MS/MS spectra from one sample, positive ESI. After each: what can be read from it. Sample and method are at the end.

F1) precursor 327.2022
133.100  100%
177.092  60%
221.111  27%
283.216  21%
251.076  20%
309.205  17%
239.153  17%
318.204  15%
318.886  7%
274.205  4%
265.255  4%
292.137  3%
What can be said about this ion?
Tentative composition C14H31O8+. Much of the strong signal is not assigned to this ion. Retention time: 147 s.

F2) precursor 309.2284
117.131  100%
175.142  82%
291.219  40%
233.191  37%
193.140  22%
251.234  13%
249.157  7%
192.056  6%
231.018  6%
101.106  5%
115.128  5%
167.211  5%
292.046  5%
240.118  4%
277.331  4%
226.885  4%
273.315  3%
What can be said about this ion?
Mass differences fit H2O to 291.219. Tentative composition C15H33O6+. This scan alone may not settle the call. Much of the strong signal is not assigned to this ion. Retention time: 179 s.

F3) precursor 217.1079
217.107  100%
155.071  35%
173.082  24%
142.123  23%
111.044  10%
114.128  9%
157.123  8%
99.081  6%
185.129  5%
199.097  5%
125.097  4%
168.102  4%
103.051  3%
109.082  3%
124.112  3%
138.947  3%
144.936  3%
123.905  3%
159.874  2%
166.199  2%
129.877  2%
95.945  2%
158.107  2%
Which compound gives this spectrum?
Mass differences fit H2O to 199.097. Tentative composition C10H17O5+. This spectrum alone may not be enough to confirm it. Retention time: 186 s.
Possible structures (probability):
- bis(2-hydroxyethyl) hexanedioate, O=C(CCCCC(=O)OCCO)OCCO as [M+H-H2O]+: 0.06
- Lactone G (AA-DEG), O=C1CCCCC(=O)OCCOCCO1 as [M+H]+: 0.06
- 6-[2-(2-hydroxyethoxy)ethoxy]-6-oxohexanoic acid, O=C(O)CCCCC(=O)OCCOCCO as [M+H-H2O]+: 0.04
- not listed: 0.84

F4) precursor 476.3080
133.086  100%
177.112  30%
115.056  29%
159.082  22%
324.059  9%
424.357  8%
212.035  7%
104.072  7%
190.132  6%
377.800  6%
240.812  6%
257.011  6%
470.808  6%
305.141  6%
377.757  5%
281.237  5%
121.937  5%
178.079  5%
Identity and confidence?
Likely decaethylene glycol, OCCOCCOCCOCCOCCOCCOCCOCCOCCOCCO (C20H42O11, [M+NH4]+). This scan alone may not settle the call. Retention time: 158 s.
Possible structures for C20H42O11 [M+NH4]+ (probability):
- decaethylene glycol, OCCOCCOCCOCCOCCOCCOCCOCCOCCOCCO: 0.72
- not listed: 0.28

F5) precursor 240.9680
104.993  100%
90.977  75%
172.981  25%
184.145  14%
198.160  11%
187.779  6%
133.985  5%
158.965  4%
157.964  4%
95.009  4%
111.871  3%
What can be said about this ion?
Reads as salt cluster ion (C4H5O6Na4+). Retention time: 167 s.

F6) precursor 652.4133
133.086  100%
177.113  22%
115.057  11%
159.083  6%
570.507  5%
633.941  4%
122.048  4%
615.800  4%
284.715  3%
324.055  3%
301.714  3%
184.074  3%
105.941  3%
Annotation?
Likely HO-PEG14-OH, OCCOCCOCCOCCOCCOCCOCCOCCOCCOCCOCCOCCOCCOCCO (C28H58O15, [M+NH4]+). This scan alone may not settle the call. Retention time: 145 s.
Possible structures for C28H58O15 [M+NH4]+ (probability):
- HO-PEG14-OH, OCCOCCOCCOCCOCCOCCOCCOCCOCCOCCOCCOCCOCCOCCO: 0.72
- not listed: 0.28

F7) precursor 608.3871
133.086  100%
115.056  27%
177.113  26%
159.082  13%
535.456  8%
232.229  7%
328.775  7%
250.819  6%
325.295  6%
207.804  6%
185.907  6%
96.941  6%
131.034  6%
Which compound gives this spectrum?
Main product ions: 177.113 C8H17O4+, 133.086 C6H13O3+. Likely HO-PEG13-OH, OCCOCCOCCOCCOCCOCCOCCOCCOCCOCCOCCOCCOCCO (C26H54O14, [M+NH4]+). Likely class: Organooxygen compounds. Retention time: 156 s.
Possible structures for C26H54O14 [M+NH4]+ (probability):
- HO-PEG13-OH, OCCOCCOCCOCCOCCOCCOCCOCCOCCOCCOCCOCCOCCO: 0.78
- not listed: 0.22

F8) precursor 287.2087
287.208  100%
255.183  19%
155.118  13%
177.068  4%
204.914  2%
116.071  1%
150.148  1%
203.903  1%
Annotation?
Mass differences fit CH4O to 255.183. By mass alone: 155.118 C8H15N2O+, 116.071 C5H10NO2+. Formula candidates: C13H27N4O3+, score 0.34. Retention time: 168 s.

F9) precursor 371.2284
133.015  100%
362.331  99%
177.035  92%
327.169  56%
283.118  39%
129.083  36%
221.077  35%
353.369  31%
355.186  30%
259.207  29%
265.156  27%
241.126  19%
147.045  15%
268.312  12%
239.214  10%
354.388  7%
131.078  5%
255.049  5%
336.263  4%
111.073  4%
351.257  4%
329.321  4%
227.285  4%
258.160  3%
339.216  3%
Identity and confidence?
Composition C16H35O9+; not identified further. This scan alone may not settle the call. Much of the strong signal is not assigned to this ion. Retention time: 146 s.

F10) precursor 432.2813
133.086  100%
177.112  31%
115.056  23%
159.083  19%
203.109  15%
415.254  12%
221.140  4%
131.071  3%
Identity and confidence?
Mass differences fit NH3 to 415.254. Likely Nonaethylene glycol, OCCOCCOCCOCCOCCOCCOCCOCCOCCO (C18H38O10, [M+NH4]+). Likely class: Organooxygen compounds. Retention time: 150 s.
Possible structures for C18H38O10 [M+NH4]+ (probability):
- Nonaethylene glycol, OCCOCCOCCOCCOCCOCCOCCOCCOCCO: 0.78
- not listed: 0.22

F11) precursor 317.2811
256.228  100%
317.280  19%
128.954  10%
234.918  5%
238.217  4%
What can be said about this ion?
Tentative composition C17H37N2O3+. Another ion of the same compound would help confirm this. Retention time: 178 s.

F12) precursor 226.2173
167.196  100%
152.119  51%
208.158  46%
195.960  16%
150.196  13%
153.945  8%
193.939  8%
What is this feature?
Tentative composition C14H28NO+. Another ion of the same compound would help confirm this. Much of the strong signal is not assigned to this ion. Retention time: 191 s.

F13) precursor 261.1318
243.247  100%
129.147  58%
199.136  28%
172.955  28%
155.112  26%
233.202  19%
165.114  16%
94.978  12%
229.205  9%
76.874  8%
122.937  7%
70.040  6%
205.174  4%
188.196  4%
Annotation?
Tentative composition C10H22NaO6+. This scan alone may not settle the call. Much of the strong signal is not assigned to this ion. Retention time: 160 s.

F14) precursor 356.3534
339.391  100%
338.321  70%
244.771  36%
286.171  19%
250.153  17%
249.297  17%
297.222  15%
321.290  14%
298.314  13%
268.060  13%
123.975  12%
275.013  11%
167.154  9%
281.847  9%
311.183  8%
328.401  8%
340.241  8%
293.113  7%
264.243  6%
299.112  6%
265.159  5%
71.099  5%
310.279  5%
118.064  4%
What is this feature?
Tentative composition C22H46NO2+. Much of the strong signal is not assigned to this ion. Retention time: 174 s.

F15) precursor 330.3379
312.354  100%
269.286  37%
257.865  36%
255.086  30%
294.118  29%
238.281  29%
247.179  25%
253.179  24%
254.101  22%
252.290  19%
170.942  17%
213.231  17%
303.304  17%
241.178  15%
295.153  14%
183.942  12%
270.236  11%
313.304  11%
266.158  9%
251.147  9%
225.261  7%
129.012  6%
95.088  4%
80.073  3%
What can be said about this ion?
Mass differences fit C6H6 to 252.290. Tentative composition C20H44NO2+. This scan alone may not settle the call. Much of the strong signal is not assigned to this ion. Retention time: 180 s.

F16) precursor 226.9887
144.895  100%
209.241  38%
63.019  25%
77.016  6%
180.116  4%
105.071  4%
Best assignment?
Reads as inorganic or metal-containing ion. This scan alone may not settle the call. Retention time: 166 s.

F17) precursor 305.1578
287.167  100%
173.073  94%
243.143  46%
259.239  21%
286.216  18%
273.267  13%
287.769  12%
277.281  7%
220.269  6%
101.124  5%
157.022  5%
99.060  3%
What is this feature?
Composition C12H26NaO7+; not identified further. Another ion of the same compound would help confirm this. Much of the strong signal is not assigned to this ion. Retention time: 150 s.

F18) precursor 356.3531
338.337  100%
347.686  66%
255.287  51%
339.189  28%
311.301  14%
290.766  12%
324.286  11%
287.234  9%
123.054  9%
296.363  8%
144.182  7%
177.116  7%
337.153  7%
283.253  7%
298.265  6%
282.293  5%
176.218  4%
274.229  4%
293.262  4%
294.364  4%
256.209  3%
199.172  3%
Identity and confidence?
Tentative composition C22H46NO2+. Much of the strong signal is not assigned to this ion. Retention time: 148 s.

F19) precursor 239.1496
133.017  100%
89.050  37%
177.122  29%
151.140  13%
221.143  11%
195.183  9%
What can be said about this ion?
Composition C10H23O6+; not identified further. This scan alone may not settle the call. Much of the strong signal is not assigned to this ion. Retention time: 143 s.

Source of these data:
Sample origin: Homo sapiens
Acquired on: LTQ Orbitrap Velos
Preparation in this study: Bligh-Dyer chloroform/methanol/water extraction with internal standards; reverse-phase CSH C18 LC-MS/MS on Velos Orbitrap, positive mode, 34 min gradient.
Sample: treatment: viral protein orf8 plasmid; strain: HEK293T; time: 48 h; material: cells
Data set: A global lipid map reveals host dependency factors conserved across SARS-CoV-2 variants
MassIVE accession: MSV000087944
